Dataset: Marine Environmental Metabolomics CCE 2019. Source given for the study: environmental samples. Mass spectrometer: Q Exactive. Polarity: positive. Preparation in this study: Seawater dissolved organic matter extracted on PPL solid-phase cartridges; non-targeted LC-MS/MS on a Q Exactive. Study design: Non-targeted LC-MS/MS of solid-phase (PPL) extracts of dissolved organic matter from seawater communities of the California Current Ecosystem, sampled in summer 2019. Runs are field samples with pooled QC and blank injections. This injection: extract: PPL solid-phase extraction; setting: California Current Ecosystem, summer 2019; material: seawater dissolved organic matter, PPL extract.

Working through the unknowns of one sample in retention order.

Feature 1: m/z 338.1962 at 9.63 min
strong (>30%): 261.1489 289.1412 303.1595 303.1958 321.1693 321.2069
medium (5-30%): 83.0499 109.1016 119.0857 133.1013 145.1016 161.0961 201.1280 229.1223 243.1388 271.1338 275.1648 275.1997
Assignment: Likely formula C18H24O5 ([M+NH4]+, ion C18H28NO5+).
Assigned peaks: 303.1595 C18H23O4+ (loss of H2O + NH3); 275.1648 C17H23O3+ (loss of CH5NO2); 271.1338 C17H19O3+ (loss of CH9NO2); 261.1489 C16H21O3+ (loss of C2H7NO2); 243.1388 C16H19O2+ (loss of C2H9NO3); 229.1223 C15H17O2+; 201.1280 C14H17O+; 161.0961 C11H13O+; 145.1016 C11H13+; 133.1013 C10H13+; 119.0857 C9H11+; 109.1016 C8H13+; 83.0499 C5H7O+

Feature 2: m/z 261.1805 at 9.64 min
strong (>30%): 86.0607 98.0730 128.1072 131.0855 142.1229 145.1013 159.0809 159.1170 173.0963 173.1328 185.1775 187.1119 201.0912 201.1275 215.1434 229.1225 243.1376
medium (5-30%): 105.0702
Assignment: Small ions: 142.1229 C8H16NO+, 128.1072 C7H14NO+, 86.0607 C4H8NO+.

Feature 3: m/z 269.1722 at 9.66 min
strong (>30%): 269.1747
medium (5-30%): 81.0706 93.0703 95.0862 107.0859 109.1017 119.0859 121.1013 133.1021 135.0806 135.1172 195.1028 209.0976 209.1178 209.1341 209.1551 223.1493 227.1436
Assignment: Likely formula C13H26O4 ([M+Na]+, ion C13H26NaO4+). This ion alone may not settle the call.
Assigned peaks: 269.1747 precursor; 209.1551 C13H21O2+ (loss of H5NaO2); 135.1172 C10H15+; 135.0806 C9H11O+; 133.1021 C10H13+; 121.1013 C9H13+; 119.0859 C9H11+; 109.1017 C8H13+; 107.0859 C8H11+; 95.0862 C7H11+; 93.0703 C7H9+; 81.0706 C6H9+

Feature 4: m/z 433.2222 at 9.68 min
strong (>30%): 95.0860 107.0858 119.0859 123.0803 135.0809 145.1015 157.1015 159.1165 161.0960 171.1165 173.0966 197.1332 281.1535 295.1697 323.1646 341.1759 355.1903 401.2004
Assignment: Best ion formula, uncertain: C24H33O7+.
Assigned peaks: 341.1759 C21H25O4+ (loss of C3H8O3); 323.1646 C21H23O3+; 295.1697 C20H23O2+; 197.1332 C15H17+; 173.0966 C12H13O+; 161.0960 C11H13O+; 159.1165 C12H15+; 157.1015 C12H13+; 145.1015 C11H13+; 135.0809 C9H11O+; 123.0803 C8H11O+; 119.0859 C9H11+; 107.0858 C8H11+; 95.0860 C7H11+

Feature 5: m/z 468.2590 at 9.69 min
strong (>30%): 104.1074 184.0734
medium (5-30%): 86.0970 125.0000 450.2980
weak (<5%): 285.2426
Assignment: Ranked ion formulas (unconfirmed): C24H38NO8+, score 0.81. Small ions: 104.1074 C5H14NO+, 86.0970 C5H12N+. Commonly read as 104.1074 (choline), though other structures fit.

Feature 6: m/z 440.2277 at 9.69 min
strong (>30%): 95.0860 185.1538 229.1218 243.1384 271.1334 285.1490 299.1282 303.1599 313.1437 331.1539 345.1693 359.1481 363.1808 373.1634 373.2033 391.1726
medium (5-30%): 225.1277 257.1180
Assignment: Likely formula C22H30O8 ([M+NH4]+, ion C22H34NO8+).
Assigned peaks: 363.1808 C20H27O6+ (loss of C2H7NO2); 313.1437 C19H21O4+; 303.1599 C18H23O4+; 243.1384 C16H19O2+; 225.1277 C16H17O+; 185.1538 C11H21O2+; 95.0860 C7H11+

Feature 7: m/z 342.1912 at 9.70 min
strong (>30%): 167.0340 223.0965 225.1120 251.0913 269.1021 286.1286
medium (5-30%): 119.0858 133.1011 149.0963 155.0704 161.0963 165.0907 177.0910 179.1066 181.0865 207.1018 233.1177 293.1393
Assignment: Likely formula C17H24O6 ([M+NH4]+, ion C17H28NO6+).
Assigned peaks: 293.1393 C16H21O5+ (loss of CH7NO); 269.1021 C13H17O6+ (loss of C4H11N); 233.1177 C14H17O3+; 223.0965 C12H15O4+; 207.1018 C12H15O3+; 181.0865 C10H13O3+; 179.1066 C11H15O2+; 177.0910 C11H13O2+; 167.0340 C8H7O4+; 165.0907 C10H13O2+; 161.0963 C11H13O+; 155.0704 C8H11O3+; 149.0963 C10H13O+; 133.1011 C10H13+; 119.0858 C9H11+

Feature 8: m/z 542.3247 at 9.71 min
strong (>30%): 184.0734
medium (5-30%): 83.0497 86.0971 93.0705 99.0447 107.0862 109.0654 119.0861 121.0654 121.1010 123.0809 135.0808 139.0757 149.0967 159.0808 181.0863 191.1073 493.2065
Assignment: Likely formula C28H48NO7P ([M+H]+, ion C28H49NO7P+). Likely class: Glycerophospholipids. This scan alone may not settle the call.
Assigned peaks: 191.1073 C12H15O2+; 184.0734 C5H15NO4P+; 181.0863 C10H13O3+; 159.0808 C11H11O+; 149.0967 C10H13O+; 139.0757 C8H11O2+; 135.0808 C9H11O+; 123.0809 C8H11O+; 121.1010 C9H13+; 121.0654 C8H9O+; 119.0861 C9H11+; 109.0654 C7H9O+; 107.0862 C8H11+; 99.0447 C5H7O2+; 93.0705 C7H9+; 86.0971 C5H12N+; 83.0497 C5H7O+
